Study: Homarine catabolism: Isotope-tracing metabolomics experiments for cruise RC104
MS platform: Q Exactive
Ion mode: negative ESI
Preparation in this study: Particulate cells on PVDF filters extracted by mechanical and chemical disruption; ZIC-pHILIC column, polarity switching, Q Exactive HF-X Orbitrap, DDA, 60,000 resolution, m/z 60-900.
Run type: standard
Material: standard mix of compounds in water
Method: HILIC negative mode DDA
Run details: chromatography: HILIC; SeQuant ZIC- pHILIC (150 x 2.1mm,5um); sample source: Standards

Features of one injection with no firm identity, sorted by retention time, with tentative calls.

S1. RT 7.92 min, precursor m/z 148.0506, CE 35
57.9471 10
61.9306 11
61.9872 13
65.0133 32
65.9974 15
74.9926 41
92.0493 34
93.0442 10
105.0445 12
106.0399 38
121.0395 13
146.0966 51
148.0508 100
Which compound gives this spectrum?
Losses from the precursor: HCN to 121.0395, C2H2O to 106.0399, HNCO to 105.0445. By mass alone: 105.0445 C6H5N2-, 92.0493 C6H6N-. No formula scored well. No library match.

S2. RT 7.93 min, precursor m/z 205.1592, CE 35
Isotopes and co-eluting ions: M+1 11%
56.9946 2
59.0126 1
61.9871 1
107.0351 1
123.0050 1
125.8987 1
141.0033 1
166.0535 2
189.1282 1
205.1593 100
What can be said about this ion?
Best ion formula, uncertain: C14H21O-. A better scan would help confirm this.

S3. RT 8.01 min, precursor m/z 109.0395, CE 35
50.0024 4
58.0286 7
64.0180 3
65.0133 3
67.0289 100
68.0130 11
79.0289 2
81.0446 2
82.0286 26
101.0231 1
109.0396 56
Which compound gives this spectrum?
Losses from the precursor: HCN to 82.0286, C2H2O to 67.0289. By mass alone: 82.0286 C4H4NO-, 68.0130 C3H2NO-, 67.0289 C3H3N2-. No formula scored well. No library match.

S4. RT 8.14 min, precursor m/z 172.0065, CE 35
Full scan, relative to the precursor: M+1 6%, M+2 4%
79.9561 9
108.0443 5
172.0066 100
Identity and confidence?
Likely formula C6H7NO3S ([M-H]-, ion C6H6NO3S-).
Chance of each structure for C6H7NO3S [M-H]-: Metanilic acid, Nc1cccc(S(=O)(=O)O)c1 14%; Aniline-2-sulfonic acid, Nc1ccccc1S(=O)(=O)O 12%; Sulfanilic acid, Nc1ccc(S(=O)(=O)O)cc1 9%; 4-methylpyridine-3-sulfonic acid, Cc1ccncc1S(=O)(=O)O 4%; Cc1ccn(O)c(=S(=O)=O)c1 3%; not listed 58%
Annotated peaks: m/z 108.0443 C6H6NO-; m/z 172.0066 C6H6NO3S- precursor

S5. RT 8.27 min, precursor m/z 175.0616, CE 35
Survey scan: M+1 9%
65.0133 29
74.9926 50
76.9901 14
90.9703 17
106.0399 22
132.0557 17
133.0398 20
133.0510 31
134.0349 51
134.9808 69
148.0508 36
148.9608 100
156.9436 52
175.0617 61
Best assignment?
Losses from the precursor: C2H2O to 133.0510, HNCO to 132.0557. No formula scored well. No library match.

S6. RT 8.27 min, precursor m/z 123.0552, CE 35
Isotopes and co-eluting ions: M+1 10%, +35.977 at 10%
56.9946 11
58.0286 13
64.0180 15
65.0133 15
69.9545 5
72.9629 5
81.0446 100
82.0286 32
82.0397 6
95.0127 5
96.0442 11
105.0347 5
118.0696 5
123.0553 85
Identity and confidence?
Losses from the precursor: HCN to 96.0442, C2H2O to 81.0446. By mass alone: 82.0397 C3H4N3-, 82.0286 C4H4NO-, 81.0446 C4H5N2-. No formula scored well. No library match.

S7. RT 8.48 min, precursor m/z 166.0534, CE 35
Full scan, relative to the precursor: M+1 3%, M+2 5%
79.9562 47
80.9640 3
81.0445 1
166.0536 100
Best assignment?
Likely inorganic or metal-containing ion. A better scan would help confirm this.

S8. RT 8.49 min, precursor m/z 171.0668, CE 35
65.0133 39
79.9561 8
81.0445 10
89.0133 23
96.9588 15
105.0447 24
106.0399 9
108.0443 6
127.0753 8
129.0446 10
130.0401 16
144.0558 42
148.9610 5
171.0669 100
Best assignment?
Best ion formula, uncertain: C9H7N4-. May be an in-source fragment.
Annotated peaks: m/z 65.0133 C3HN2-; m/z 105.0447 C6H5N2-; m/z 106.0399 C5H4N3-; m/z 108.0443 C4H4N4-•; m/z 129.0446 C8H5N2-; m/z 130.0401 C7H4N3-; m/z 144.0558 C8H6N3-; m/z 171.0669 C9H7N4- precursor
